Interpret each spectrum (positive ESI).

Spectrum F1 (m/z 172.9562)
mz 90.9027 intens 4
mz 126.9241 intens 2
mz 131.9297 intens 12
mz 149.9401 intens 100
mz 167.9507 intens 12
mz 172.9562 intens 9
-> Reads as inorganic or metal-containing ion. Retention time: 316 s.

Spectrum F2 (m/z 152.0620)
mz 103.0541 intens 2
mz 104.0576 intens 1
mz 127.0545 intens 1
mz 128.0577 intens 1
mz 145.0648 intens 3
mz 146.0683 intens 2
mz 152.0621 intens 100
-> Formula: undetermined. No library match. Retention time: 323 s.

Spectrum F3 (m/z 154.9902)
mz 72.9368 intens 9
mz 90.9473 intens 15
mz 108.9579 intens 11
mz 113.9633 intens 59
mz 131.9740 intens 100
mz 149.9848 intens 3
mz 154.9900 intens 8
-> Reads as inorganic or metal-containing ion. Retention time: 329 s.

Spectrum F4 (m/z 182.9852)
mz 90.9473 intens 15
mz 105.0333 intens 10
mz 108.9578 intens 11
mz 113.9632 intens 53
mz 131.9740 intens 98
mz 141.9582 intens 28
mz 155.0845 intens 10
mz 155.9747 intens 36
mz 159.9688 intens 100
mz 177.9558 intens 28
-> Reads as inorganic or metal-containing ion. Retention time: 341 s.

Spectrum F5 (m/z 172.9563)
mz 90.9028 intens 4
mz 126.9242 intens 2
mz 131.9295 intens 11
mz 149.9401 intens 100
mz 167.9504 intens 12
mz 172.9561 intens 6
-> Reads as inorganic or metal-containing ion. Retention time: 342 s.

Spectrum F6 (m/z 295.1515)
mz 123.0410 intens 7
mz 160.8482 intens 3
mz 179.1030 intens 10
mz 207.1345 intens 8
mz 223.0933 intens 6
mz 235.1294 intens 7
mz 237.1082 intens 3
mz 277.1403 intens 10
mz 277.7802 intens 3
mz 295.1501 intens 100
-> Mass differences fit H2O to 277.1403, C2H4O2 to 235.1294. Formula candidates: C14H24NaO5+ (score 0.47, explains 58%); C14H22F3O3+ (score 0.13, explains 58%). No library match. Retention time: 348 s.

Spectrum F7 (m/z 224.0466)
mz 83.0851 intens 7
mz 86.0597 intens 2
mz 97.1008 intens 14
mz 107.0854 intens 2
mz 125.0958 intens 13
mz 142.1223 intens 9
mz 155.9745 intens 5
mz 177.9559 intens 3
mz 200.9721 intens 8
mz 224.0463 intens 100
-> Formula: undetermined. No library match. Retention time: 365 s.

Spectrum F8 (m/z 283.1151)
mz 55.0003 intens 2
mz 127.0749 intens 5 <C7H11O2+ loss of C5H9NaO4>
mz 149.8281 intens 3
mz 194.8174 intens 3
mz 195.1270 intens 3
mz 201.1116 intens 47 <C10H17O4+ loss of C2H3NaO2>
mz 207.1545 intens 3
mz 283.1147 intens 100 <C12H20NaO6+ (precursor)>
-> Best ion formula, uncertain: C12H20NaO6+. Retention time: 367 s.
Candidates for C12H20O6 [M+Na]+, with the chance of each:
- 1,2,3-tripropanoylglycerol, CCC(=O)OCC(COC(=O)CC)OC(=O)CC: 0.10
- not listed: 0.90

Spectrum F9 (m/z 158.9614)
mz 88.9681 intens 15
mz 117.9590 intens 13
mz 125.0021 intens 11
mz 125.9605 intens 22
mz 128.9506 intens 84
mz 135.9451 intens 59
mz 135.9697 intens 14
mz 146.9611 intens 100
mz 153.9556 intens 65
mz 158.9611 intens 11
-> Reads as inorganic or metal-containing ion. Retention time: 368 s.

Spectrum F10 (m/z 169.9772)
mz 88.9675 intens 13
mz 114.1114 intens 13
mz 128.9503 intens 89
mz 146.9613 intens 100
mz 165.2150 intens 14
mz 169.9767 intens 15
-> Reads as inorganic or metal-containing ion. Retention time: 369 s.

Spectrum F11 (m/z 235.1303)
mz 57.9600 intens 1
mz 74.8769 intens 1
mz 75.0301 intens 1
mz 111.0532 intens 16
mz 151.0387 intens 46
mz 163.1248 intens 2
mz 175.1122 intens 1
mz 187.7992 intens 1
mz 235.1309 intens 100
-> Best ion formula, uncertain: C12H20NaO3+. A better scan would help confirm this. Retention time: 374 s.

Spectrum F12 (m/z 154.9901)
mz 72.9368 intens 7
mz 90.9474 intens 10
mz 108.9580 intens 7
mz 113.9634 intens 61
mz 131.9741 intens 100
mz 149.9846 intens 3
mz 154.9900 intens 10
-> Reads as inorganic or metal-containing ion. Retention time: 377 s.

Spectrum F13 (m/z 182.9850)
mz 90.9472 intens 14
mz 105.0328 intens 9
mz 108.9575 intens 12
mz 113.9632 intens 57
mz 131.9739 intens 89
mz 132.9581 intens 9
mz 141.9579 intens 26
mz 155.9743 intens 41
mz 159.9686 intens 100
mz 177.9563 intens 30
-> Reads as inorganic or metal-containing ion. Retention time: 381 s.

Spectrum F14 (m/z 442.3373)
mz 59.0469 intens 15
mz 59.0498 intens 52 <C3H7O+>
mz 89.1192 intens 7
mz 115.0755 intens 15 <C6H11O2+>
mz 117.0905 intens 100 <C6H13O2+>
mz 145.8306 intens 7
mz 175.1323 intens 28 <C9H19O3+>
mz 193.9773 intens 7
mz 299.8877 intens 7
mz 416.5002 intens 7
-> Likely PPG (7), CC(O)COC(C)COC(C)COC(C)COC(C)COC(C)COC(C)CO (C21H44O8, [M+NH4]+). Likely class: Organooxygen compounds. A better scan would help confirm this. Retention time: 389 s.
Candidates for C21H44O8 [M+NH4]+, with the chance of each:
- PPG (7), CC(O)COC(C)COC(C)COC(C)COC(C)COC(C)COC(C)CO: 0.81
- not listed: 0.19

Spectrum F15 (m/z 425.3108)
mz 59.0467 intens 25
mz 59.0498 intens 78 <C3H7O+>
mz 115.0752 intens 13 <C6H11O2+>
mz 117.0905 intens 100 <C6H13O2+>
mz 135.1012 intens 5 <C6H15O3+>
mz 146.9020 intens 5
mz 175.1327 intens 17 <C9H19O3+>
mz 182.8391 intens 5
mz 214.8859 intens 5
mz 387.9652 intens 5
-> Likely PPG (7), CC(O)COC(C)COC(C)COC(C)COC(C)COC(C)COC(C)CO (C21H44O8, [M+H]+). A better scan would help confirm this. Retention time: 389 s.
Candidates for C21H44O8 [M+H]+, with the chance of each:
- PPG (7), CC(O)COC(C)COC(C)COC(C)COC(C)COC(C)COC(C)CO: 0.77
- CC(O)COCC(C)OCC(C)OCC(C)OCC(C)OCC(C)OCC(C)O: 0.12
- not listed: 0.11

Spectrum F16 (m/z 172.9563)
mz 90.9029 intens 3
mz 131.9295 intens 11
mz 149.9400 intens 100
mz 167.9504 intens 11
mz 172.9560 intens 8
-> Reads as inorganic or metal-containing ion. Retention time: 394 s.

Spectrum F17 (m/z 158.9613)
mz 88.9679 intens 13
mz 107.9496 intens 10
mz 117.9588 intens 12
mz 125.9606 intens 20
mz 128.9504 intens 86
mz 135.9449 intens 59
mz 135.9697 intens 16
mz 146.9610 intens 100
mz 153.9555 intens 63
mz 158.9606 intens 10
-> Reads as inorganic or metal-containing ion. Retention time: 400 s.

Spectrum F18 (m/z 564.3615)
mz 76.0267 intens 5
mz 79.9892 intens 4 <C4O2+•>
mz 200.0183 intens 4 <C7H6NO6+>
mz 206.1165 intens 5 <C12H16NO2+>
mz 224.0828 intens 5 <C15H12O2+•>
mz 286.7860 intens 5
mz 354.0254 intens 5
mz 363.2249 intens 23 <C18H32N2NaO4+>
mz 377.2397 intens 27 <C19H34N2NaO4+ loss of C9H17NO3>
mz 564.3607 intens 100 <C28H51N3NaO7+ (precursor)>
-> C28H51N3NaO7+; most likely C28H51N3O7 as [M+Na]+. No structure assigned. A better scan would help confirm this. Retention time: 403 s.

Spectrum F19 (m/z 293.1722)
mz 66.9170 intens 1
mz 111.0049 intens 4 <C3H4NaO3+ loss of C12H22O>
mz 187.7769 intens 1
mz 205.1558 intens 30 <C12H22NaO+ loss of C3H4O3>
mz 231.1715 intens 13 <C14H24NaO+ loss of CH2O3>
mz 235.1323 intens 1
mz 247.1666 intens 6 <C14H24NaO2+ loss of CH2O2>
mz 275.1612 intens 29 <C15H24NaO3+ loss of H2O>
mz 293.1718 intens 100 <C15H26NaO4+ (precursor)>
-> C15H26NaO4+; most likely C15H26O4 as [M+Na]+. No structure assigned. Retention time: 404 s.

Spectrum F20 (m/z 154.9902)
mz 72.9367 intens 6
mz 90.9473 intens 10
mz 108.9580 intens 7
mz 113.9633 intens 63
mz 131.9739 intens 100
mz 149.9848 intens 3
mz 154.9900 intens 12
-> Reads as inorganic or metal-containing ion. Retention time: 405 s.

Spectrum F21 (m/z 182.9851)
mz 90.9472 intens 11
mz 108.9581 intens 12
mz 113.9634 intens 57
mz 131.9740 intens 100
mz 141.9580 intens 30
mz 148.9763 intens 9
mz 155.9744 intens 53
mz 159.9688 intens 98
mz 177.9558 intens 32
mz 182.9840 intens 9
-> Reads as inorganic or metal-containing ion. Retention time: 421 s.

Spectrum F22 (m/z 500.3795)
mz 51.9439 intens 5
mz 59.0468 intens 16
mz 59.0498 intens 59 <C3H7O+>
mz 99.0806 intens 7 <C6H11O+>
mz 117.0907 intens 100 <C6H13O2+>
mz 127.8792 intens 4
mz 149.9877 intens 4
mz 169.1465 intens 4
mz 175.1325 intens 29 <C9H19O3+>
mz 233.1752 intens 8 <C12H25O4+>
-> [M+NH4]+ of C24H50O9; a weak lead is PPG (8), CC(O)COC(C)COC(C)COC(C)COC(C)COC(C)COC(C)COC(C)CO or something close to it. Likely class: Organooxygen compounds. A better scan would help confirm this. Retention time: 426 s.
Candidates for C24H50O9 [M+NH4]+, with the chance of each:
- PPG (8), CC(O)COC(C)COC(C)COC(C)COC(C)COC(C)COC(C)COC(C)CO: 0.17
- CC(O)COC(C)COC(C)COC(C)COCC(C)OCC(C)OCC(C)OCC(C)O: 0.03
- not listed: 0.80

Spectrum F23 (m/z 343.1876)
mz 57.0678 intens 9
mz 57.0707 intens 21 <C4H9+>
mz 83.0851 intens 29 <C6H11+>
mz 98.9837 intens 43 <H4O4P+>
mz 101.0956 intens 44 <C6H13O+>
mz 124.9995 intens 27 <C2H6O4P+>
mz 143.0100 intens 100 <C2H8O5P+>
mz 187.0364 intens 15 <C4H12O6P+ loss of C10H20O>
mz 199.0723 intens 37 <C6H16O5P+ loss of C8H16O2>
mz 243.0986 intens 63 <C8H20O6P+ loss of C6H12O>
-> [M+H]+ of C14H31O7P; best candidate, uncertain: bis(2-butoxyethyl) 2-hydroxyethyl phosphate, CCCCOCCOP(=O)(OCCO)OCCOCCCC. Likely class: Organic phosphoric acids and derivatives. Retention time: 436 s.
Candidates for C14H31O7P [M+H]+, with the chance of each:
- bis(2-butoxyethyl) 2-hydroxyethyl phosphate, CCCCOCCOP(=O)(OCCO)OCCOCCCC: 0.62
- CCCCOCCOCCOP(=O)(O)OCCOCCCC (in silico): 0.05
- not listed: 0.33

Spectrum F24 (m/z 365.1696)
mz 141.0875 intens 2
mz 146.9813 intens 24 <C2H5NaO4P+>
mz 164.9920 intens 5 <C2H7NaO5P+>
mz 190.8685 intens 1
mz 203.0428 intens 4
mz 221.0529 intens 2
mz 247.0701 intens 17 <C8H17NaO5P+ loss of C6H14O2>
mz 265.0805 intens 50 <C8H19NaO6P+ loss of C6H12O>
mz 321.1434 intens 7 <C12H27NaO6P+ loss of C2H4O>
mz 365.1671 intens 100 <C14H31NaO7P+ (precursor)>
-> Likely bis(2-butoxyethyl) 2-hydroxyethyl phosphate, CCCCOCCOP(=O)(OCCO)OCCOCCCC (C14H31O7P, [M+Na]+). Likely class: Organic phosphoric acids and derivatives. Retention time: 437 s.
Candidates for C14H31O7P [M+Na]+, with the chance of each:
- bis(2-butoxyethyl) 2-hydroxyethyl phosphate, CCCCOCCOP(=O)(OCCO)OCCOCCCC: 0.73
- not listed: 0.27

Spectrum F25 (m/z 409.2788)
mz 78.0308 intens 5
mz 101.0592 intens 100 <C5H9O2+>
mz 123.0416 intens 6
mz 206.2311 intens 5
mz 212.8136 intens 5
mz 237.1095 intens 10
mz 239.1116 intens 5 <C9H19O7+ loss of C11H22O>
mz 353.0312 intens 5
mz 355.7493 intens 5
mz 372.1317 intens 5
-> Ion formula C20H41O8+; adduct and structure open. A better scan would help confirm this. Retention time: 439 s.
Candidates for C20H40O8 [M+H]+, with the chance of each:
- CC(=O)OCC(C)OCC(C)OCC(C)OCC(C)OCC(C)OCC(C)O (in silico): 0.09
- CC(=O)OC(C)COC(C)COC(C)COC(C)COC(C)COC(C)CO (in silico): 0.06
- not listed: 0.85

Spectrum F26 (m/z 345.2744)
mz 51.9465 intens 4
mz 92.1226 intens 4
mz 92.1278 intens 4
mz 143.1369 intens 4
mz 152.0173 intens 4
mz 177.8996 intens 3
mz 211.2008 intens 4
mz 226.2160 intens 100 <C14H28NO+ loss of C4H9NO3>
mz 270.0525 intens 4
mz 286.7010 intens 4
-> Best ion formula, uncertain: C18H37N2O4+. Likely class: Carboxylic acids and derivatives. Retention time: 441 s.
Candidates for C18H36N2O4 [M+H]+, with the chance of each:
- CCCCCCCCCCCC(=O)NCCN(CCO)CC(=O)O: 0.34
- not listed: 0.66

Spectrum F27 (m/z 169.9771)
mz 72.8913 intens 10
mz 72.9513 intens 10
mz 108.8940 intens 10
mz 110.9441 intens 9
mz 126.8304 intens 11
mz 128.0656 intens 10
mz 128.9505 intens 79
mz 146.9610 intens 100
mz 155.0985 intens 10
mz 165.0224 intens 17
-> Reads as inorganic or metal-containing ion. A better scan would help confirm this. Retention time: 442 s.

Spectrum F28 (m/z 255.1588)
mz 124.1104 intens 5
mz 129.9115 intens 5
mz 135.0394 intens 6
mz 139.0746 intens 21 <C8H11O2+ loss of C6H12O2>
mz 151.1485 intens 6 <C11H19+ loss of C3H4O4>
mz 181.1073 intens 5
mz 193.1580 intens 10 <C13H21O+ loss of CH2O3>
mz 195.1376 intens 100 <C12H19O2+ loss of C2H4O2>
mz 201.1091 intens 6
mz 255.1572 intens 11 <C14H23O4+ (precursor)>
-> C14H23O4+; most likely C14H22O4 as [M+H]+. No structure assigned. Retention time: 443 s.

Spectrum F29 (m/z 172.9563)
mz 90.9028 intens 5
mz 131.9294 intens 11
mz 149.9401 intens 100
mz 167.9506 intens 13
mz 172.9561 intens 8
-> Reads as inorganic or metal-containing ion. Retention time: 446 s.

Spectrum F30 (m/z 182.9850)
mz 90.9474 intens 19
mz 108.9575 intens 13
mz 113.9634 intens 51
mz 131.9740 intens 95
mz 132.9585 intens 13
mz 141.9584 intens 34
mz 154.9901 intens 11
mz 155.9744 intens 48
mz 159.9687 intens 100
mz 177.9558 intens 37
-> Reads as inorganic or metal-containing ion. Retention time: 452 s.

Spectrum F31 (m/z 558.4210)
mz 59.0470 intens 18
mz 59.0500 intens 43
mz 103.9421 intens 4
mz 115.0756 intens 10 <C6H11O2+>
mz 117.0908 intens 100 <C6H13O2+>
mz 135.1022 intens 4
mz 169.0508 intens 4
mz 175.1331 intens 27 <C9H19O3+>
mz 184.9381 intens 4
mz 233.1755 intens 7
-> Best structure, with high confidence: PPG (9), CC(O)COC(C)COC(C)COC(C)COC(C)COC(C)COC(C)COC(C)COC(C)CO (C27H56O10, [M+NH4]+). Likely class: Organooxygen compounds. A better scan would help confirm this. Retention time: 467 s.
Candidates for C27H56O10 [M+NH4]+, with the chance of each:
- PPG (9), CC(O)COC(C)COC(C)COC(C)COC(C)COC(C)COC(C)COC(C)COC(C)CO: 0.91
- not listed: 0.09

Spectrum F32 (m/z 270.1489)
mz 167.0853 intens 100 <C13H11+ loss of C4H9NO2>
-> Best ion formula, uncertain: C17H20NO2+. Retention time: 470 s.

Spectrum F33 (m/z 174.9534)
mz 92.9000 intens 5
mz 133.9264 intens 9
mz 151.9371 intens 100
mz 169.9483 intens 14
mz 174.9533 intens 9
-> Reads as inorganic or metal-containing ion. Retention time: 476 s.

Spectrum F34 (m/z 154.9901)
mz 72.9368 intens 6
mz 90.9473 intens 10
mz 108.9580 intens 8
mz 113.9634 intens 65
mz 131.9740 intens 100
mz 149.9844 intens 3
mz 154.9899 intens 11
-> Reads as inorganic or metal-containing ion. Retention time: 477 s.

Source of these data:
MS platform: LTQ Orbitrap Elite
Study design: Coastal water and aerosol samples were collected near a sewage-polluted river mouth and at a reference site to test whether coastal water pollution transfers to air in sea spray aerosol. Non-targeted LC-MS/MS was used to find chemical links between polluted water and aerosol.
This injection: run type: blank
Title: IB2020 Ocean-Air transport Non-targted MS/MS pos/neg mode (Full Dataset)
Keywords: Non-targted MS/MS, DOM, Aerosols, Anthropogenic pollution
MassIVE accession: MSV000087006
